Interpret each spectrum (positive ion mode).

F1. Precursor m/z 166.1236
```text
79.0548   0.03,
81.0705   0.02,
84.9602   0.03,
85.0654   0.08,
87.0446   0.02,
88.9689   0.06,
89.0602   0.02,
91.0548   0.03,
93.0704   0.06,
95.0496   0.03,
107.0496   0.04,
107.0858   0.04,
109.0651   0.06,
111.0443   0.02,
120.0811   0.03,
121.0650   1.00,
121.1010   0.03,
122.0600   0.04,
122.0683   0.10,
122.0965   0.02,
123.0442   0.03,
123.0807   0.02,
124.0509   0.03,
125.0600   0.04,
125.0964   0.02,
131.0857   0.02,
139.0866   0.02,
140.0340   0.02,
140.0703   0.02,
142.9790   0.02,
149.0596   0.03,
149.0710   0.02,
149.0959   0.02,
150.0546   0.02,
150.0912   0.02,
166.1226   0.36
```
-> Neutral losses: C2H7N to 121.0650. Fragments with one fitting formula: 121.0650 C8H9O+, 109.0651 C7H9O+, 93.0704 C7H9+, 85.0654 C5H9O+. Eluted at 31 s.

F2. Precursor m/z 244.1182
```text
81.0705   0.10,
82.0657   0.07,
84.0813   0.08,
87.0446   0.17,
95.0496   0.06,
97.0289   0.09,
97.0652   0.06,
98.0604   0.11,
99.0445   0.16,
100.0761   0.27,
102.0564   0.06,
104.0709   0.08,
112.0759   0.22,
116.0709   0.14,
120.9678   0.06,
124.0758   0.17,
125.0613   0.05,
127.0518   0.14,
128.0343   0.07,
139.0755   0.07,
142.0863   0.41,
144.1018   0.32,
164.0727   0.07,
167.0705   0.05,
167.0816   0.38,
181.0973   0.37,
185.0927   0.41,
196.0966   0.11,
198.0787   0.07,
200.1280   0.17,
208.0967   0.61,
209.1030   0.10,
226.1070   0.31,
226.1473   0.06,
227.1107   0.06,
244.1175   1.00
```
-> Tentative composition C11H18NO5+. This ion alone may not settle the call. Estimated probability 0.68. Eluted at 34 s.
Annotated peaks: 244.1175: precursor; 226.1070: C11H16NO4+ loss of H2O; 208.0967: C11H14NO3+ loss of 2 H2O; 200.1280: C10H18NO3+ loss of CO2; 196.0966: C10H14NO3+ loss of CH4O2; 167.0705: C9H11O3+ loss of C2H7NO2; 144.1018: C7H14NO2+; 142.0863: C7H12NO2+; 139.0755: C8H11O2+; 128.0343: C5H6NO3+; 124.0758: C7H10NO+; 116.0709: C5H10NO2+; 112.0759: C6H10NO+; 104.0709: C4H10NO2+; 100.0761: C5H10NO+; 99.0445: C5H7O2+; 98.0604: C5H8NO+; 97.0652: C6H9O+; 97.0289: C5H5O2+; 95.0496: C6H7O+; 87.0446: C4H7O2+; 84.0813: C5H10N+; 82.0657: C5H8N+; 81.0705: C6H9+

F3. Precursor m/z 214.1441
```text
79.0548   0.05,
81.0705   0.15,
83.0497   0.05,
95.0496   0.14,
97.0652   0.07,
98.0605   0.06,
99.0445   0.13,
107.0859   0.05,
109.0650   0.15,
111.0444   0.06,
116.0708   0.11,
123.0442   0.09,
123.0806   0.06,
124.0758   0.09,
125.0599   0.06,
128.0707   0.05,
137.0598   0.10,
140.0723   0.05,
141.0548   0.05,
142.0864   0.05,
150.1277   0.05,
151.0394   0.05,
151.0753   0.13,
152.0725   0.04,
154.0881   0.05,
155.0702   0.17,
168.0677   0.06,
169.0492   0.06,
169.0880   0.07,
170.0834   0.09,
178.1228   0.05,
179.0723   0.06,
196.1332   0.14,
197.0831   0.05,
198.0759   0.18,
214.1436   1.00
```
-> Ion formula C11H20NO3+; adduct and structure open. Estimated probability 0.99. Eluted at 36 s.
Annotated peaks: 214.1436: precursor; 196.1332: C11H18NO2+ loss of H2O; 178.1228: C11H16NO+ loss of 2 H2O; 155.0702: C8H11O3+ loss of C3H9N; 151.0753: C9H11O2+ loss of C2H9NO; 150.1277: C10H16N+ loss of CH2O2 + H2O; 141.0548: C7H9O3+ loss of C4H11N; 137.0598: C8H9O2+ loss of C3H11NO; 125.0599: C7H9O2+ loss of C4H11NO; 111.0444: C6H7O2+; 109.0650: C7H9O+; 107.0859: C8H11+; 99.0445: C5H7O2+; 97.0652: C6H9O+; 95.0496: C6H7O+; 83.0497: C5H7O+; 81.0705: C6H9+; 79.0548: C6H7+

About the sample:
Source given for the study: environmental samples
Mass spectrometer: Q-Exactive
Preparation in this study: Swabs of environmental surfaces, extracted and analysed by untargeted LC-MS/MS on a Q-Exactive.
This injection: setting: human habitat; material: environmental swab
Title: MS Human Habitat Group 2
Keywords: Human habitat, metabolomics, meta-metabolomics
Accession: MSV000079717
